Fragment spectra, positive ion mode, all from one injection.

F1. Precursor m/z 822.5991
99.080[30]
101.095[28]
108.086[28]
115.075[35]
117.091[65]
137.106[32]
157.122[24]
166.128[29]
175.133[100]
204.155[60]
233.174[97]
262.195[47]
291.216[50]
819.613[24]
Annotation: Best ion formula, uncertain: C47H85NO8P+. tR 518 s.
Annotated peaks: 99.080 C6H11O+ | 101.095 C6H13O+ | 115.075 C6H11O2+ | 117.091 C6H13O2+ | 157.122 C9H17O2+ | 175.133 C9H19O3+ | 233.174 C12H25O4+ | 291.216 C15H31O5+

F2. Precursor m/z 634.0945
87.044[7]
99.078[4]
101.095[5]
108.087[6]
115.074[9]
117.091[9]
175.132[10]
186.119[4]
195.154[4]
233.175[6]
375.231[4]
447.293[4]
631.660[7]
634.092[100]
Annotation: Low-mass fragments fit 87.044 C4H7O2+. No confident formula. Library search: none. tR 518 s.

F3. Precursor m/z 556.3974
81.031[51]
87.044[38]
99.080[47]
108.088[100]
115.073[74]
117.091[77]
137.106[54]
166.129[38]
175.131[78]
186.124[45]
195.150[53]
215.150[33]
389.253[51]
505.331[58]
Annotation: Low-mass fragments fit 117.091 C6H13O2+, 87.044 C4H7O2+. No confident formula. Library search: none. tR 518 s.

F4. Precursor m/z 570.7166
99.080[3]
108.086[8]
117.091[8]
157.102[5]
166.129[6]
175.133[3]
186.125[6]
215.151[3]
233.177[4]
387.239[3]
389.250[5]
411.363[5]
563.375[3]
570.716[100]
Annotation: Low-mass fragments fit 157.102 C12H13+, 117.091 C6H13O2+. No confident formula. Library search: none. tR 519 s.

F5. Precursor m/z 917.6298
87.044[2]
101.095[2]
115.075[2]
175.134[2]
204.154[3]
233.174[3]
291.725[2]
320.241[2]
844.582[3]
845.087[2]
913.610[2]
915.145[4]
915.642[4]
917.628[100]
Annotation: Low-mass fragments fit 115.075 C6H11O2+, 87.044 C4H7O2+. No confident formula. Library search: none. tR 519 s.

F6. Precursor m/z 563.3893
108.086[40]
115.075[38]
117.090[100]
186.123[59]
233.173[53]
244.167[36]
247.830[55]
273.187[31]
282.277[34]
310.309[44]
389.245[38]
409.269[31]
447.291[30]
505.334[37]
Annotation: No confident formula. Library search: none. tR 519 s.

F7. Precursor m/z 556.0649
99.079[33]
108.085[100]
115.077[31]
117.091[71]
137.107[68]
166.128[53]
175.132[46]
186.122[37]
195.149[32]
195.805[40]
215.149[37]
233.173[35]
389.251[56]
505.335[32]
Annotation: Low-mass fragments fit 137.107 C8H13N2+, 117.091 C6H13O2+. No confident formula. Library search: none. tR 520 s.

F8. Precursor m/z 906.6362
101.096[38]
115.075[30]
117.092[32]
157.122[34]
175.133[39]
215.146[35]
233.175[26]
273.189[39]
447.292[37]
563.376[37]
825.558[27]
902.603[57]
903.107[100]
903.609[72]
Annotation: Low-mass fragments fit 101.096 C6H13O+. No confident formula. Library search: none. tR 520 s.

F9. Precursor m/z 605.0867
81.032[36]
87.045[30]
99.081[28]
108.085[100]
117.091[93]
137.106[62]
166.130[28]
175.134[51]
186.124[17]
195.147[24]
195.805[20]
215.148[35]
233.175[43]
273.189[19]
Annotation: Low-mass fragments fit 99.081 C6H11O+, 87.045 C4H7O2+. No confident formula. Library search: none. tR 522 s.

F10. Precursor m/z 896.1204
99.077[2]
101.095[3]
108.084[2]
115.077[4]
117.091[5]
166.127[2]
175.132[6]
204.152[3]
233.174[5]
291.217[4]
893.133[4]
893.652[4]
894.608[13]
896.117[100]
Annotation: Low-mass fragments fit 117.091 C6H13O2+. No confident formula. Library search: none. tR 522 s.

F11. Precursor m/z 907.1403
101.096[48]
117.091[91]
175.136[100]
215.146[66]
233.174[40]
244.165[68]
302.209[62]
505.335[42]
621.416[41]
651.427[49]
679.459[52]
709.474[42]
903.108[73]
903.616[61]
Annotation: Low-mass fragments fit 117.091 C6H13O2+, 101.096 C6H13O+. No confident formula. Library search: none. tR 522 s.

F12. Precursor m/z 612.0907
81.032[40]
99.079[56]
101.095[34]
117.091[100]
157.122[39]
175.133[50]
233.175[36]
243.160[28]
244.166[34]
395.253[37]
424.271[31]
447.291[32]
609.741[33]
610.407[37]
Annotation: Low-mass fragments fit 117.091 C6H13O2+. No confident formula. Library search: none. tR 522 s.

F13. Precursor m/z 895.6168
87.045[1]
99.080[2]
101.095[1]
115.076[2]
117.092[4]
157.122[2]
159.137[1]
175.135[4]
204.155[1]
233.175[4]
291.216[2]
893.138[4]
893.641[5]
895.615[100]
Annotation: Low-mass fragments fit 117.092 C6H13O2+, 87.045 C4H7O2+. No confident formula. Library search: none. tR 523 s.

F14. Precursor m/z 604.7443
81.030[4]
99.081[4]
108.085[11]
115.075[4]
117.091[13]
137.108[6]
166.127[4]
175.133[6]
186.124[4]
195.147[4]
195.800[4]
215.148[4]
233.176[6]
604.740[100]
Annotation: Low-mass fragments fit 137.108 C8H13N2+, 115.075 C6H11O2+. No confident formula. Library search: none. tR 524 s.

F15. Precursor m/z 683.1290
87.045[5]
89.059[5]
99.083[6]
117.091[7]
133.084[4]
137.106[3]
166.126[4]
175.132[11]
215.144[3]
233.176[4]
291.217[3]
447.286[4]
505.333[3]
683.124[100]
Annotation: Low-mass fragments fit 117.091 C6H13O2+, 89.059 C4H9O2+. No confident formula. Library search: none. tR 524 s.

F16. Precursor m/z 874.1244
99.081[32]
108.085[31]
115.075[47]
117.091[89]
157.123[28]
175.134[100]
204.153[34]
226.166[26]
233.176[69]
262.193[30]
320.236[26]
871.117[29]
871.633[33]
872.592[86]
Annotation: Tentatively Acetoacetyl-CoA, CC(=O)CC(=O)SCCNC(=O)CCNC(=O)C(O)C(C)(C)COP(=O)(O)OP(=O)(O)OCC1OC(n2cnc3c(N)ncnc32)C(O)C1OP(=O)(O)O or a related isomer (C25H40N7O18P3S, [M+Na]+). A better scan would help confirm this. tR 524 s.
Annotated peaks: 99.081 C6H11O+ | 115.075 C6H11O2+ | 117.091 C6H13O2+ | 157.123 C9H17O2+ | 175.134 C9H19O3+ | 204.153 C9H22N3S+ | 226.166 C10H20N5O+
Ranked candidates for C25H40N7O18P3S [M+Na]+: Acetoacetyl-CoA, CC(=O)CC(=O)SCCNC(=O)CCNC(=O)C(O)C(C)(C)COP(=O)(O)OP(=O)(O)OCC1OC(n2cnc3c(N)ncnc32)C(O)C1OP(=O)(O)O (27%) | something else (73%)

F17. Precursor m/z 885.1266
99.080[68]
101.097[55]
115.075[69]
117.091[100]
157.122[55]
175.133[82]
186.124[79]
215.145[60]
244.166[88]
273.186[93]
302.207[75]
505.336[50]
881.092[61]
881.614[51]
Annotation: Low-mass fragments fit 115.075 C6H11O2+, 101.097 C6H13O+, 99.080 C6H11O+. No confident formula. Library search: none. tR 525 s.

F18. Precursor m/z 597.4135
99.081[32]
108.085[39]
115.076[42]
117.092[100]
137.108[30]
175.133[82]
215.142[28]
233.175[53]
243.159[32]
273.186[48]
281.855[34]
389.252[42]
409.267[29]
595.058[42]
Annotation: Low-mass fragments fit 115.076 C6H11O2+. No confident formula. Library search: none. tR 525 s.

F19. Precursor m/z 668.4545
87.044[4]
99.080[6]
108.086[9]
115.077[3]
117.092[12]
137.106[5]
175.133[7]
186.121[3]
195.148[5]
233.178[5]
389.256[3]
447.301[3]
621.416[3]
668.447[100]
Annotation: Low-mass fragments fit 87.044 C4H7O2+. No confident formula. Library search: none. tR 526 s.

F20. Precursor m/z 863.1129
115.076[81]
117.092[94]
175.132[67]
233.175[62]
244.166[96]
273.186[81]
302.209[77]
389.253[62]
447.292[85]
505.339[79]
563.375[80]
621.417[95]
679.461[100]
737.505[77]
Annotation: Low-mass fragments fit 117.092 C6H13O2+, 115.076 C6H11O2+. No confident formula. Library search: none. tR 526 s.

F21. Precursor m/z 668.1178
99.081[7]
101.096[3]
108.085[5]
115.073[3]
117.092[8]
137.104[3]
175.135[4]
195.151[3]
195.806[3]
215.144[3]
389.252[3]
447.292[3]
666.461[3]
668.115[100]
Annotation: Low-mass fragments fit 101.096 C6H13O+, 99.081 C6H11O+. No confident formula. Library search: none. tR 526 s.

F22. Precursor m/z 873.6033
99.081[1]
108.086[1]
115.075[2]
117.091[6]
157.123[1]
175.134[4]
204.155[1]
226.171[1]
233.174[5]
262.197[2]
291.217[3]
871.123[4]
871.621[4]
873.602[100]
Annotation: Low-mass fragments fit 117.091 C6H13O2+, 99.081 C6H11O+. No confident formula. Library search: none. tR 527 s.

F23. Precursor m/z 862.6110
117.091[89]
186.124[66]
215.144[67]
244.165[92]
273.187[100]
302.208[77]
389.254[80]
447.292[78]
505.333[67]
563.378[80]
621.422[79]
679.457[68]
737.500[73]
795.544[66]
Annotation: Low-mass fragments fit 117.091 C6H13O2+. No confident formula. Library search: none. tR 527 s.

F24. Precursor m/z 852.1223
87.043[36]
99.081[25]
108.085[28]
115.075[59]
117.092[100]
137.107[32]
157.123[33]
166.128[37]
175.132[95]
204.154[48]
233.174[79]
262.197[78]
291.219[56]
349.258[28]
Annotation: Low-mass fragments fit 157.123 C9H17O2+, 137.107 C8H13N2+, 99.081 C6H11O+, 87.043 C4H7O2+. No confident formula. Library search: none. tR 528 s.

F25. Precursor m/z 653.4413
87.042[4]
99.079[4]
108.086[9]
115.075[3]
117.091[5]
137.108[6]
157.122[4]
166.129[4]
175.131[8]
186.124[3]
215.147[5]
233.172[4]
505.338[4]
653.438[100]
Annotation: Low-mass fragments fit 137.108 C8H13N2+. No confident formula. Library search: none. tR 528 s.

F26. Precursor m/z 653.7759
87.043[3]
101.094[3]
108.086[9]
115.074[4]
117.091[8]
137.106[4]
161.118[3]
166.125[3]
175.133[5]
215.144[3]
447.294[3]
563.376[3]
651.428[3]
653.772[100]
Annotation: Low-mass fragments fit 161.118 C8H17O3+, 117.091 C6H13O2+. No confident formula. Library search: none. tR 529 s.

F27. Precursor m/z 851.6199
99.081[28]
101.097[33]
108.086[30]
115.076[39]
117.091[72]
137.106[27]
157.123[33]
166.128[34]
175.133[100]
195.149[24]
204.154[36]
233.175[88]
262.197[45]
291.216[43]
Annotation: Low-mass fragments fit 157.123 C9H17O2+, 117.091 C6H13O2+, 115.076 C6H11O2+, 101.097 C6H13O+, 99.081 C6H11O+. No confident formula. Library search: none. tR 529 s.

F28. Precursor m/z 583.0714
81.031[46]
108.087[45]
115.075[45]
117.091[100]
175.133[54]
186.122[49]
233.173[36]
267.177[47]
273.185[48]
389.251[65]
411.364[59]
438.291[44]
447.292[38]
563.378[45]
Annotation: Low-mass fragments fit 117.091 C6H13O2+. No confident formula. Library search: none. tR 530 s.

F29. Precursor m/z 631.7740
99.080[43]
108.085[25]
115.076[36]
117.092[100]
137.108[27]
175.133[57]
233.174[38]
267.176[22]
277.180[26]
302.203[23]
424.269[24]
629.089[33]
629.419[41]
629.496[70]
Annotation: Low-mass fragments fit 137.108 C8H13N2+, 117.092 C6H13O2+, 115.076 C6H11O2+. No confident formula. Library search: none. tR 530 s.
